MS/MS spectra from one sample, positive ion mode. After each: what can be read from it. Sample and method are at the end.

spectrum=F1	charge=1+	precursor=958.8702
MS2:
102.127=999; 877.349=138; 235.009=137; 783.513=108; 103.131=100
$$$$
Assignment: Tentative composition C61H114NO6+. What was isolated is the M+2 isotope of that ion. It comes off at 20.9 min. Collision energy 30.

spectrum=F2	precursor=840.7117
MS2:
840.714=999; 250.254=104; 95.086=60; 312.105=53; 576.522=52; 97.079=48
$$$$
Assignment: The ion is C52H96NaO6+. What was isolated is the M+1 isotope of that ion. It comes off at 20.9 min. Collision energy 30.

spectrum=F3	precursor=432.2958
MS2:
88.112=999 = C5H14N+; 102.128=564 = C6H16N+; 111.571=315; 340.788=255; 53.752=252; 58.155=246; 352.500=245
$$$$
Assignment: Tentative composition C22H42NO7+. A better scan would help confirm this. It comes off at 20.9 min. Collision energy 30.

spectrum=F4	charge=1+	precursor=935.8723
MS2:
617.550=999; 102.127=411 = C6H16N+; 201.164=275 = C15H21+; 339.290=226; 353.305=219; 637.517=212; 623.507=187; 131.085=184 = C10H11+;
121.101=174 = C9H13+; 109.101=170 = C8H13+; 119.085=143 = C9H11+; 117.070=142 = C9H9+; 159.116=138 = C12H15+; 135.116=122 = C10H15+; 145.101=117 = C11H13+; 105.070=111 = C8H9+;
103.131=107; 123.117=98 = C9H15+; 173.133=96 = C13H17+; 133.102=93 = C10H13+; 267.211=89 = C20H27+; 285.222=87; 107.086=83 = C8H11+; 265.253=82 = C18H33O+;
149.133=69; 161.133=65 = C12H17+; 157.101=61 = C12H13+; 197.134=56; 111.116=55 = C8H15+; 129.070=55 = C10H9+; 143.086=55 = C11H11+; 171.116=52 = C13H15+;
199.148=49 = C15H19+; 187.149=48; 211.149=47; 185.134=44
$$$$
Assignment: Tentative composition C58H115N2O6+. This ion alone may not settle the call. It comes off at 20.9 min. Collision energy 30.

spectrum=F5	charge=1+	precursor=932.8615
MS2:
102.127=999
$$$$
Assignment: Tentative composition C59H114NO6+. A better scan would help confirm this. It comes off at 20.9 min. Collision energy 30.

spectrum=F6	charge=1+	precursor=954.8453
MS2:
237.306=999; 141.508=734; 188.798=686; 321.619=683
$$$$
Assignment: Tentative composition C61H112NO6+. A better scan would help confirm this. Much of the strong signal is not assigned to this ion. It comes off at 20.9 min. Collision energy 30.

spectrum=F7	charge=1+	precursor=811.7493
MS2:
552.507=999; 551.503=662 = C35H67O4+; 524.476=458; 523.472=325 = C33H63O4+; 95.085=202 = C7H11+; 109.101=128 = C8H13+; 97.101=117 = C7H13+; 123.116=105 = C9H15+;
111.117=92 = C8H15+; 137.132=74 = C10H17+; 85.101=55 = C6H13+
$$$$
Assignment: Tentative composition C49H99N2O6+. This ion alone may not settle the call. It comes off at 20.9 min. Collision energy 30.

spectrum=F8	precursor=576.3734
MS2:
95.085=999 = C7H11+; 109.101=684 = C8H13+; 81.070=652 = C6H9+; 97.101=600 = C7H13+; 121.101=550 = C9H13+; 102.128=491; 135.117=451 = C10H15+; 107.085=441 = C8H11+;
83.085=417 = C6H11+; 88.112=398; 218.833=384; 69.070=321 = C5H9+
$$$$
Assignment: Tentative composition C29H54NO10+. This spectrum alone may not be enough to confirm it. The spectrum may be mixed. It comes off at 20.9 min. Collision energy 30.

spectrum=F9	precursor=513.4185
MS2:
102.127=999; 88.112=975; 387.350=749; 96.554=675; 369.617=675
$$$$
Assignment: Tentative composition C26H58NO8+. What was isolated is the M+1 isotope of that ion. It comes off at 20.9 min. Collision energy 30.

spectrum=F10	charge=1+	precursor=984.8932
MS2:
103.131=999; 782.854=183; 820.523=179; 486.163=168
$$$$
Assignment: Tentative composition C63H118NO6+. A better scan would help confirm this. Much of the strong signal is not assigned to this ion. It comes off at 20.9 min. Collision energy 30.

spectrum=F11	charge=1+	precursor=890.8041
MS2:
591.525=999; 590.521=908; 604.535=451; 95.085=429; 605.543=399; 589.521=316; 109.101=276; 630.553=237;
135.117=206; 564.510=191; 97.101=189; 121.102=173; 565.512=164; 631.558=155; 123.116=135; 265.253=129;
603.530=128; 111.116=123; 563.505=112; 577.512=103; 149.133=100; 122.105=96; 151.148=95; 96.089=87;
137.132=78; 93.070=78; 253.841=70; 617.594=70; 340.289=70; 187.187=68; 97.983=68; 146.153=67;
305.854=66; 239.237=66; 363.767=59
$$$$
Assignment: Fragments with one fitting formula: 137.132 C10H17+, 135.117 C10H15+, 123.116 C9H15+, 111.116 C8H15+, 109.101 C8H13+, 97.101 C7H13+, 95.085 C7H11+, 93.070 C7H9+. It comes off at 21.0 min. Collision energy 30.

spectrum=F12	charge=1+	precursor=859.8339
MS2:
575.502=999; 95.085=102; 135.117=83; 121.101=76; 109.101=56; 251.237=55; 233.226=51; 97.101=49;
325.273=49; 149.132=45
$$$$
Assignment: Fragments with one fitting formula: 135.117 C10H15+, 121.101 C9H13+, 109.101 C8H13+, 95.085 C7H11+. It comes off at 21.0 min. Collision energy 30.

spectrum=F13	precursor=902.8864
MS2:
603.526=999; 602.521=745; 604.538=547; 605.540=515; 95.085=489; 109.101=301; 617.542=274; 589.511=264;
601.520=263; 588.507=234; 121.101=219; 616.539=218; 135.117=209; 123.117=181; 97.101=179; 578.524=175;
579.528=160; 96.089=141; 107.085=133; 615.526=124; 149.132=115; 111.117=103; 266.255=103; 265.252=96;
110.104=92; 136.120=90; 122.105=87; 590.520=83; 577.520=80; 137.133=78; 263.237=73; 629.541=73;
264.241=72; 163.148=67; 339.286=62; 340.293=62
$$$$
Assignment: Fragments with one fitting formula: 163.148 C12H19+, 149.132 C11H17+, 137.133 C10H17+, 135.117 C10H15+, 123.117 C9H15+, 121.101 C9H13+, 111.117 C8H15+, 109.101 C8H13+, 107.085 C8H11+, 97.101 C7H13+, 95.085 C7H11+. The spectrum may be mixed. It comes off at 21.0 min. Collision energy 30.

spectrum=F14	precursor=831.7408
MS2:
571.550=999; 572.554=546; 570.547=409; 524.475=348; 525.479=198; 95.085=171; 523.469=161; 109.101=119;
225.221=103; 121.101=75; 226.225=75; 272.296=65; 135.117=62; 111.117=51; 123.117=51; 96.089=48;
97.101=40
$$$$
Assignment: Fragments with one fitting formula: 135.117 C10H15+, 123.117 C9H15+, 121.101 C9H13+, 111.117 C8H15+, 109.101 C8H13+, 95.085 C7H11+. It comes off at 21.0 min. Collision energy 30.

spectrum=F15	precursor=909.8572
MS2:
627.536=999; 289.253=680 = C20H33O+; 95.085=580 = C7H11+; 109.101=544 = C8H13+; 102.128=538 = C6H16N+; 339.289=306 = C21H39O3+; 553.494=287 = C33H65N2O4+; 135.116=279 = C10H15+;
103.131=249
$$$$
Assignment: Tentative composition C56H113N2O6+. This ion alone may not settle the call. It comes off at 21.0 min. Collision energy 30.

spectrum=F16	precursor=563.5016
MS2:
563.503=999 = precursor; 95.086=497 = C7H11+; 83.085=350 = C6H11+; 97.101=250 = C7H13+; 81.070=244 = C6H9+; 88.112=228; 289.797=193; 123.117=175 = C9H15+;
85.101=173 = C6H13+; 109.101=168 = C8H13+; 69.070=155 = C5H9+
$$$$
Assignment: C36H67O4+; most likely C36H68O5 as [M+H-H2O]+. No structure assigned. It comes off at 21.0 min. Collision energy 30.

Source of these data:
Sample origin: Caenorhabditis elegans
MS platform: Thermo Orbitrap ID-X Tribrid
Run details: time: day 1 adult; medium: NGM plates with OP50, 51 mM NaCl; method: positive mode lipidomics, C18; material: whole worms (day 1 adults); genotype: wild type; sample source: C.Elegans tissue
Study: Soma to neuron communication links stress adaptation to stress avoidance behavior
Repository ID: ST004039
